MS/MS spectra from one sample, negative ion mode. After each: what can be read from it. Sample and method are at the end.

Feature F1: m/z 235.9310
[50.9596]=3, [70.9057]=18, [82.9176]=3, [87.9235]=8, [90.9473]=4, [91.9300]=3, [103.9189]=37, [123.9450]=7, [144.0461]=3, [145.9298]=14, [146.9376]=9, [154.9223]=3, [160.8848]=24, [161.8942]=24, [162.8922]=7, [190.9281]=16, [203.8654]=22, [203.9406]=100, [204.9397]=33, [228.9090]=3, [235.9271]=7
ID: Reads as inorganic or metal-containing ion. The spectrum may be mixed. Retention 36.7 min. Energy setting: 21.5.

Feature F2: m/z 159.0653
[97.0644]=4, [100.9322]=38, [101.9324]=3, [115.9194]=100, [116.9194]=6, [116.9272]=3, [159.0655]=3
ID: Reads as inorganic or metal-containing ion. The spectrum may be mixed. Retention 36.7 min. Energy setting: 21.5.

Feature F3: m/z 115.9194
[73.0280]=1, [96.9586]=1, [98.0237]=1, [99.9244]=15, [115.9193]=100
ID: Reads as inorganic or metal-containing ion. Retention 36.7 min. Energy setting: 21.5.

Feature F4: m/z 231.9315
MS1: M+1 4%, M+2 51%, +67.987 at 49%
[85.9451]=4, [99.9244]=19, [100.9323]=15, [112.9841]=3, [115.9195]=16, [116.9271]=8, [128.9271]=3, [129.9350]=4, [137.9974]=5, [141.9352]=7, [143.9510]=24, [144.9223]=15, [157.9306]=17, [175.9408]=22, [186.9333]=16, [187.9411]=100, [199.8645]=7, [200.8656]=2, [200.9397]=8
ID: Reads as inorganic or metal-containing ion. Retention 36.7 min. Energy setting: 21.5.

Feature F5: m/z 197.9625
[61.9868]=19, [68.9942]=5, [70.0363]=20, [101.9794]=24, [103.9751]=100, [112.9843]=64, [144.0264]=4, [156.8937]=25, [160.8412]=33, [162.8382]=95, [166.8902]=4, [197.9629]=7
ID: Reads as inorganic or metal-containing ion. The spectrum may be mixed. Retention 36.7 min. Energy setting: 21.5.

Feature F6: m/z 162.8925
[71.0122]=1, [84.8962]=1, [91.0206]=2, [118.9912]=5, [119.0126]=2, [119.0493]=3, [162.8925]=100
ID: Reads as inorganic or metal-containing ion. A better scan would help confirm this. Retention 36.7 min. Energy setting: 21.5.

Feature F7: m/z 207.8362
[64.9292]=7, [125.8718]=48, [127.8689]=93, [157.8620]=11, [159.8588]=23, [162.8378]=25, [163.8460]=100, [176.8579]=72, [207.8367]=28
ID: Reads as inorganic or metal-containing ion. The spectrum may be mixed. Retention 36.7 min. Energy setting: 21.5.

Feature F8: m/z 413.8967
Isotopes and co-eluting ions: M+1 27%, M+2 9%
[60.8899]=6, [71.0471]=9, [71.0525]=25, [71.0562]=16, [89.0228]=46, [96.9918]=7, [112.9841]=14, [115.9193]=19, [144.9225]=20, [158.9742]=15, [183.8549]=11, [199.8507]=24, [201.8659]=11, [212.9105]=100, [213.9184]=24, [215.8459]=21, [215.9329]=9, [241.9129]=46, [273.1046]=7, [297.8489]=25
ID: Reads as inorganic or metal-containing ion. Retention 36.7 min. Energy setting: 21.5.

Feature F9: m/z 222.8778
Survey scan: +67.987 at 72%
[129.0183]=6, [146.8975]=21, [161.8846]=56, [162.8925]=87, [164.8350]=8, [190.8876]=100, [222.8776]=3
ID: Reads as inorganic or metal-containing ion. Retention 36.7 min. Energy setting: 21.5.

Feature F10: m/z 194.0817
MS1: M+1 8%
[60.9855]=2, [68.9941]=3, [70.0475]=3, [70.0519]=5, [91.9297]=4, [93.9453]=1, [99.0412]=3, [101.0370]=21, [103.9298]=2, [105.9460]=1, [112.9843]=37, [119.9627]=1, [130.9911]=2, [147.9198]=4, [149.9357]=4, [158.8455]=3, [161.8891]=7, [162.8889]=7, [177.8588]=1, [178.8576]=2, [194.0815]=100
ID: Reads as inorganic or metal-containing ion. A better scan would help confirm this. Retention 36.7 min. Energy setting: 21.5.

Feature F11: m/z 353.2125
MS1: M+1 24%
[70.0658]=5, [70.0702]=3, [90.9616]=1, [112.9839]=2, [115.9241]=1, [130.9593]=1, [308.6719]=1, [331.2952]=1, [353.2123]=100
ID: Best ion formula, uncertain: C23H29O3-. A better scan would help confirm this. Retention 36.7 min. Energy setting: 21.5.

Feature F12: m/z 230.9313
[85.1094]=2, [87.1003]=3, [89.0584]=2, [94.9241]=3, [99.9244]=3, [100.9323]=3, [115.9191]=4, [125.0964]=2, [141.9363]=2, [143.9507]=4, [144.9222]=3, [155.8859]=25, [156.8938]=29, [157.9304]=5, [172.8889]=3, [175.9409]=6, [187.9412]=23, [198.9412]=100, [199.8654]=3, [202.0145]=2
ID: Reads as inorganic or metal-containing ion. Retention 36.7 min. Energy setting: 21.5.

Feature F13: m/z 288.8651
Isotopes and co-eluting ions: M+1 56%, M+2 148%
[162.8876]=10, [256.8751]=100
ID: Reads as inorganic or metal-containing ion. Retention 36.7 min. Energy setting: 21.5.

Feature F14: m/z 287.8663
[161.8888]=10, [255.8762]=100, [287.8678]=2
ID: Reads as inorganic or metal-containing ion. A better scan would help confirm this. Retention 36.7 min. Energy setting: 21.5.

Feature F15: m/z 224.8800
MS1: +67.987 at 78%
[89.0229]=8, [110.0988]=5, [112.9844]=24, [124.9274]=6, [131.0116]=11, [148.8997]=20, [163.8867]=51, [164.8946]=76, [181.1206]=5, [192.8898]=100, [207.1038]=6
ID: Reads as inorganic or metal-containing ion. Retention 36.7 min. Energy setting: 21.5.

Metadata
Species: Solanum lycopersicum
Acquired on: Thermo Q Exactive Plus Orbitrap
Strain: Moneymaker
Extract: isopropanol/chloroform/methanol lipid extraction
Material: roots
Treatment: control (no waterlogging)
Method: C30 reversed phase, negative mode
Run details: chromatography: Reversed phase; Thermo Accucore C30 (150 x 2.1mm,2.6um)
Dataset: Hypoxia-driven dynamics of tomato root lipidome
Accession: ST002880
